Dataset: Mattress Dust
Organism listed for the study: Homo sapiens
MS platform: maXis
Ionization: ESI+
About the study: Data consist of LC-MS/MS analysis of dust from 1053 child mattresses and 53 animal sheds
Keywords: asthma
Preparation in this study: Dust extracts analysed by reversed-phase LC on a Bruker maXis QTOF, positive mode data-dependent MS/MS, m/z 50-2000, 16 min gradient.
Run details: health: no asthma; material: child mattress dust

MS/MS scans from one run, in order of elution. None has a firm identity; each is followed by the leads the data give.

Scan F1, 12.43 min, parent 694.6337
283.262 3
297.278 3
309.278 100 C20H37O2+
310.282 25
311.294 99 C20H39O2+
312.297 19
313.301 3
337.310 3
692.619 2
694.633 41 C43H84NO5+ precursor
Identity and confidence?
Ion formula probably C43H84NO5+. Estimated probability 0.59.
Ranked candidates for C43H84NO5 [M]+: 48% CCCCCCCCC=CCCCCCCCC(=O)OCC[N+](C)(CCO)CCOC(=O)CCCCCCCCCCCCCCCCC | 52% something else

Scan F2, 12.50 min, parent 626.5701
255.233 6 C16H31O2+
283.262 100 C18H35O2+
284.266 18
311.292 14 C20H39O2+
370.331 24 C22H44NO3+
623.524 5
624.520 8
626.570 27 C38H76NO5+ precursor
Which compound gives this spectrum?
Tentatively CCCCCCCCCCCCCCCC(=O)OCCN(CCO)CCOC(=O)CCCCCCCCCCCCCCC or a related isomer (C38H75NO5, [M+H]+). Estimated probability 0.57.
Ranked candidates for C38H75NO5 [M+H]+: 57% CCCCCCCCCCCCCCCC(=O)OCCN(CCO)CCOC(=O)CCCCCCCCCCCCCCC | 43% something else

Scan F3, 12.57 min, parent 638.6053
171.138 8 C10H19O2+
199.170 8 C12H23O2+
227.198 5 C14H27O2+
283.262 98 C18H35O2+
284.265 16
311.293 100 C20H39O2+
312.299 24
313.312 4 C20H41O2+
638.607 41 C40H80NO4+ precursor
Annotation?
Ion formula probably C40H80NO4+. Estimated probability 0.85.

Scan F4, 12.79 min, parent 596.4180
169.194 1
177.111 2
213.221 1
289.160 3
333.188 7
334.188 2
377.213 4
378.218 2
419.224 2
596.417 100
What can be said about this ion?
Low-mass fragments fit 169.194 C12H25+. Ranked ion formulas (unconfirmed): C33H58NO8+ 0.26.

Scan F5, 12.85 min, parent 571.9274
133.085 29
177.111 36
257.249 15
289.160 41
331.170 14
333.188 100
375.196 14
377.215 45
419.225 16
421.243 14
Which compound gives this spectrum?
Unassigned.
